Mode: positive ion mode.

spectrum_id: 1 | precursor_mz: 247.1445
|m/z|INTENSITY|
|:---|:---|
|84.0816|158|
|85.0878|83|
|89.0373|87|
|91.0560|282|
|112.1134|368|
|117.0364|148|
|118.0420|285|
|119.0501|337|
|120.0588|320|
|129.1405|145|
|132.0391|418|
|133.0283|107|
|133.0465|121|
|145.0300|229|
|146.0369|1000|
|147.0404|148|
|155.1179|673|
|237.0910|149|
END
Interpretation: By mass alone: 84.0816 C5H10N+. RT = 3.5 min

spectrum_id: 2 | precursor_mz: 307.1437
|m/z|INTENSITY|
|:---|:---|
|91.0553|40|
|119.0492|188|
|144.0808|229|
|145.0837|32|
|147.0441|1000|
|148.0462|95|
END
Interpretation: Tentatively O=C(C=Cc1ccc(O)cc1)NCCc1c[nH]c2ccccc12 (C19H18N2O2, [M+H]+). Likely class: Indoles and derivatives. RT = 5.1 min.
Ranked candidates for C19H18N2O2 [M+H]+: O=C(C=Cc1ccc(O)cc1)NCCc1c[nH]c2ccccc12 57%; O=C(C=Cc1ccc(O)cc1)NCCc1cc2ccccc2[nH]1 3%; other 40%
Annotated peaks: m/z 119.0492 C8H7O+; m/z 144.0808 C10H10N+; m/z 147.0441 C9H7O2+

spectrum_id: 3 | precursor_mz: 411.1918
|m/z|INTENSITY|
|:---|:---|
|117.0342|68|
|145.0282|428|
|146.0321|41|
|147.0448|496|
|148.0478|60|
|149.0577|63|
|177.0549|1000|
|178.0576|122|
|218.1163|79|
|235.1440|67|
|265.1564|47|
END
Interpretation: [M+H]+ of C23H26N2O5, probably COc1cc(C=CC(=O)NCCCCNC(=O)C=Cc2ccc(O)cc2)ccc1O. Likely class: Cinnamic acids and derivatives. RT = 4.5 min.
Ranked candidates for C23H26N2O5 [M+H]+: COc1cc(C=CC(=O)NCCCCNC(=O)C=Cc2ccc(O)cc2)ccc1O 72%; Coumaroyl feruloylputrescine, COc1cc(C=CC(=O)N(CCCCN)C(=O)C=Cc2ccc(O)cc2)ccc1O 4%; other 24%
Annotated peaks: m/z 117.0342 C8H5O+; m/z 145.0282 C9H5O2+; m/z 147.0448 C9H7O2+ coumaroyl acylium; m/z 177.0549 C10H9O3+ feruloyl acylium; m/z 265.1564 C14H21N2O3+

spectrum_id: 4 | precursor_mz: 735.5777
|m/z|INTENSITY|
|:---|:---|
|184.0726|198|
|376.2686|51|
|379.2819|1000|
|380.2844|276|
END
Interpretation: Ion formula C42H80NaO8+; adduct and structure open. RT = 8.6 min

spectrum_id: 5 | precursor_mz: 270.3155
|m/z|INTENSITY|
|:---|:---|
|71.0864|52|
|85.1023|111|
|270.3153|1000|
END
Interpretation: Ion formula C18H40N+; adduct and structure open. Likely class: Organonitrogen compounds. RT = 7.8 min.
Annotated peaks: m/z 71.0864 C5H11+; m/z 85.1023 C6H13+; m/z 270.3153 precursor

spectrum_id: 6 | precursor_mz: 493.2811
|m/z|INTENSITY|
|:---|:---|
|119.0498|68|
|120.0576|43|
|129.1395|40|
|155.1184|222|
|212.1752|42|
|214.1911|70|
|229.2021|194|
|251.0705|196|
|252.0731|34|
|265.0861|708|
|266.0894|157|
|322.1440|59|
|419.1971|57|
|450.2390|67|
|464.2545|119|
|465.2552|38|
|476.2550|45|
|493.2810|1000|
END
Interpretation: [M+H]+ of C28H36N4O4; a weak lead is O=C1C2c3cc(ccc3OC2c2ccc(O)cc2)C2CC(O)=NCCCN1CCCCNCCCN2 or something close to it. RT = 3.5 min.
Ranked candidates for C28H36N4O4 [M+H]+: O=C1C2c3cc(ccc3OC2c2ccc(O)cc2)C2CC(O)=NCCCN1CCCCNCCCN2 35%; O=C1CC2NCCCNCCCCN(CCCN1)C(=O)C=Cc1ccc(O)c(c1)Oc1ccc2cc1 12%; O=C1CC2NCCCNCCCCN(CCCN1)C(=O)C1c3c(cccc32)OC1c1ccc(O)cc1 11%; O=C1CC2NCCCCNCCCN(CCCN1)C(=O)C1c3cc2ccc3OC1c1ccc(O)cc1 6%; other 36%
Annotated peaks: m/z 119.0498 C8H7O+; m/z 129.1395 C7H17N2+; m/z 155.1184 C8H15N2O+; m/z 251.0705 C16H11O3+; m/z 265.0861 C15H11N3O2+•; m/z 493.2810 precursor

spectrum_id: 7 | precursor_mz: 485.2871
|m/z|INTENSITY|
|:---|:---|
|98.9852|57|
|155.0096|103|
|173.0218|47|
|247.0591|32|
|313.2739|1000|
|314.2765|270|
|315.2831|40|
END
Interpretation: Likely the lipid LPG 16:0 (C22H45O9P, [M+H]+). RT = 7.1 min

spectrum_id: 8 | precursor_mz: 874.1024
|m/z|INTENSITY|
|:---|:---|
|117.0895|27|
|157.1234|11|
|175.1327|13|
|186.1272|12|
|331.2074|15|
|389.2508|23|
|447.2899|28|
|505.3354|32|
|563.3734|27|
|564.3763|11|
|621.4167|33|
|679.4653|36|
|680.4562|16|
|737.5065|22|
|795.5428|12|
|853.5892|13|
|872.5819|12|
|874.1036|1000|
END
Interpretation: By mass alone: 157.1234 C9H17O2+. RT = 10.7 min

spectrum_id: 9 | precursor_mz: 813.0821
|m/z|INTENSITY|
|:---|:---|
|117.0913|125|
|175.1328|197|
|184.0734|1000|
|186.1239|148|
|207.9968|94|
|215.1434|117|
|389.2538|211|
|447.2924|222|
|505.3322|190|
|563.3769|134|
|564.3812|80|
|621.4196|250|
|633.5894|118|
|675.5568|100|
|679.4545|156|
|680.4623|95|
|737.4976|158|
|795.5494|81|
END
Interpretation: By mass alone: 117.0913 C6H13O2+. RT = 10.3 min

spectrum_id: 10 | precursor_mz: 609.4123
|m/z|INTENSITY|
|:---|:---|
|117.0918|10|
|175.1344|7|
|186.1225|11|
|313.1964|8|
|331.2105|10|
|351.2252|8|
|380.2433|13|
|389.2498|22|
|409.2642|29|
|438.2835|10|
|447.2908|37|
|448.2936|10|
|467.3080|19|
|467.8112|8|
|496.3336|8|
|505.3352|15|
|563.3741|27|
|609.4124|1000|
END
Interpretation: Losses from the precursor: C2H6O to 563.3741. By mass alone: 117.0918 C6H13O2+. RT = 11.0 min

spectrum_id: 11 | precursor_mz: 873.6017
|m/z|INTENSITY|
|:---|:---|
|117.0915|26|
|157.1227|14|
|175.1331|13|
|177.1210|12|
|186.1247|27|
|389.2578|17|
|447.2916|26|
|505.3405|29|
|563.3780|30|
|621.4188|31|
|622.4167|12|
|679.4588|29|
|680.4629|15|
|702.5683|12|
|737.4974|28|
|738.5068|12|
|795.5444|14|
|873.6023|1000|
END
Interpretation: By mass alone: 157.1227 C9H17O2+, 117.0915 C6H13O2+. RT = 10.7 min

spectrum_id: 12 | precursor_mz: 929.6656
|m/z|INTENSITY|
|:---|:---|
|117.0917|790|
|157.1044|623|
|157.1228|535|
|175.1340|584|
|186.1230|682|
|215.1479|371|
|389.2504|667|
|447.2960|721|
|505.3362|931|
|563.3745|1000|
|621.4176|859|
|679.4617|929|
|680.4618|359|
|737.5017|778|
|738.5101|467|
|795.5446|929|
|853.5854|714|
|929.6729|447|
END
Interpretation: By mass alone: 157.1228 C9H17O2+, 117.0917 C6H13O2+. RT = 11.2 min

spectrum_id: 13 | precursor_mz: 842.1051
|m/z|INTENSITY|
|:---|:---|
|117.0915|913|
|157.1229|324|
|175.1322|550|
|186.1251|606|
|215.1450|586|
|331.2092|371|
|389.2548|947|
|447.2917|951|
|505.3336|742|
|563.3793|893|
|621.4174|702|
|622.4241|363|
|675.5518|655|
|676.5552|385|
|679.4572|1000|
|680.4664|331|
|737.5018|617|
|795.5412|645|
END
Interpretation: By mass alone: 157.1229 C9H17O2+, 117.0915 C6H13O2+. RT = 10.5 min

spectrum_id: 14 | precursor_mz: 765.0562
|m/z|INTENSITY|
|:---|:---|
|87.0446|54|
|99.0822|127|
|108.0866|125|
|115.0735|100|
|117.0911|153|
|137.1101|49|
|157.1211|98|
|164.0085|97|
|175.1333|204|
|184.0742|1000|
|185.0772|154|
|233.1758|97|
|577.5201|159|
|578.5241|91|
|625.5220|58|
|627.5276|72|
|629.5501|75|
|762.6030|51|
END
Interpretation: By mass alone: 117.0911 C6H13O2+, 87.0446 C4H7O2+. RT = 10.1 min

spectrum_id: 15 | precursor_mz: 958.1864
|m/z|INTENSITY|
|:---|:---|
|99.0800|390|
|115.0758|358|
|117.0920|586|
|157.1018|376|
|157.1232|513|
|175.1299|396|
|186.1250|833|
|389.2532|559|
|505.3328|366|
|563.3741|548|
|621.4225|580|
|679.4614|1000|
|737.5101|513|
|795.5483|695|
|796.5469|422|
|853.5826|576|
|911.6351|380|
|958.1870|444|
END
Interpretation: By mass alone: 157.1232 C9H17O2+, 157.1018 C12H13+, 117.0920 C6H13O2+, 115.0758 C6H11O2+. RT = 11.5 min

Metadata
Source given for the study: food fermentation metagenome
MS platform: maXis
Preparation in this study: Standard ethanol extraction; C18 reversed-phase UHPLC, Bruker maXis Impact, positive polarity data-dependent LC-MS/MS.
Extract: ethanol
Method: maXis Impact, C18 RP-UHPLC, positive mode LC-MS/MS
Title: GFOP - Food - Plate4 fermented
